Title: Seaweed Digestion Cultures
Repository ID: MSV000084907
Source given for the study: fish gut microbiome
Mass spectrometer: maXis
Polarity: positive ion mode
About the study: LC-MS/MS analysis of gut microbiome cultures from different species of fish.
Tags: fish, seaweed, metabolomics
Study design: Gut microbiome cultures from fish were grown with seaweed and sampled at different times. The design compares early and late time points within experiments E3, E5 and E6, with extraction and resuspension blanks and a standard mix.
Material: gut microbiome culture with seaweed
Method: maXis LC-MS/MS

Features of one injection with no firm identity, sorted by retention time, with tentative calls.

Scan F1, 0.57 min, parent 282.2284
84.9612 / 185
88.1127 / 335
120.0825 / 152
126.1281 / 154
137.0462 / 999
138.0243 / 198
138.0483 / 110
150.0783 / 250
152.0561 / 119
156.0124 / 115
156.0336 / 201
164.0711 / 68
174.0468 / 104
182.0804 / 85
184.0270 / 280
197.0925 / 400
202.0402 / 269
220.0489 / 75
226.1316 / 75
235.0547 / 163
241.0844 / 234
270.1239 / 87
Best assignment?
By mass alone: 88.1127 C5H14N+.

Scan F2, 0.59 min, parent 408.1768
120.0815 / 999 C8H10N+
121.0843 / 92
127.0511 / 167 C5H7N2O2+
131.0490 / 55 C9H7O+
149.0613 / 86
166.0867 / 540 C9H12NO2+
167.0906 / 39
What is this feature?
Ion C19H26N3O7+, likely [M+H]+ of C19H25N3O7; structure open. Estimated probability 0.77.

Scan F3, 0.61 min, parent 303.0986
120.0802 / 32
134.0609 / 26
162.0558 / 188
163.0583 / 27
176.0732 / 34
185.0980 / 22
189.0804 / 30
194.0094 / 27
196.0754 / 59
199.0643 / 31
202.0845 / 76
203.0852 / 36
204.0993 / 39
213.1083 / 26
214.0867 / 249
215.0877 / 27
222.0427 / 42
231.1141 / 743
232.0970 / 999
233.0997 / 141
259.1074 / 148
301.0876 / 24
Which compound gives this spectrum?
Tentative formulas, best first: C15H15N2O5+, score 0.41.

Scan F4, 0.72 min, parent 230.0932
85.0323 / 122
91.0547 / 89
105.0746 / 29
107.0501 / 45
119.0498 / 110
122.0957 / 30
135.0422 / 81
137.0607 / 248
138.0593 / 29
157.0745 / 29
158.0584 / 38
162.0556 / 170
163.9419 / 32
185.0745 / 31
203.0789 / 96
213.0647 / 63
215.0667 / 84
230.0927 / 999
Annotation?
Tentative composition C12H12N3O2+.

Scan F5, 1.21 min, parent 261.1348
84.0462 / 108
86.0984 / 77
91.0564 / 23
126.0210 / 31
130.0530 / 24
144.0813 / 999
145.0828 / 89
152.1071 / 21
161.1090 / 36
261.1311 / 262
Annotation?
By mass alone: 144.0813 C10H10N+. Tentative formulas, best first: C13H17N4O2+, score 0.19.

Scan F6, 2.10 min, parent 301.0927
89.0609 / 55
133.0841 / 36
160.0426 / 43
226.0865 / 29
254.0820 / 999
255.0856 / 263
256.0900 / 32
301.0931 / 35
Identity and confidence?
By mass alone: 89.0609 C4H9O2+. Tentative formulas, best first: C14H13N4O4+, score 0.10.

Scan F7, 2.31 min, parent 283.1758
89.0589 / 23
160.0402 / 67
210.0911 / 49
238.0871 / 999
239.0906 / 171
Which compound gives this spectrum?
The ion is C12H27O7+. This ion alone may not settle the call. Some main peaks are unassigned, so the spectrum may be mixed.

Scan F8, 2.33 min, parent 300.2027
87.0476 / 58
89.0608 / 999 C4H9O2+ (*CCOCCO)
90.0656 / 158
109.0661 / 66 C7H9O+ (loss of C5H21NO6)
133.0865 / 599 C6H13O3+ (*CCOCCOCCO)
163.0603 / 91 C6H11O5+ (loss of C6H19NO2)
177.1116 / 147
178.1167 / 87
191.0874 / 74
219.0848 / 53
237.0919 / 165
252.1044 / 64
283.1758 / 88 C12H27O7+ (loss of NH3)
Best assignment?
[M+NH4]+ of C12H26O7, probably Hexaethylene glycol, OCCOCCOCCOCCOCCOCCO. Class: Organooxygen compounds. Estimated probability 0.88.
Ranked candidates for C12H26O7 [M+NH4]+: 0.88 Hexaethylene glycol, OCCOCCOCCOCCOCCOCCO; 0.12 not listed
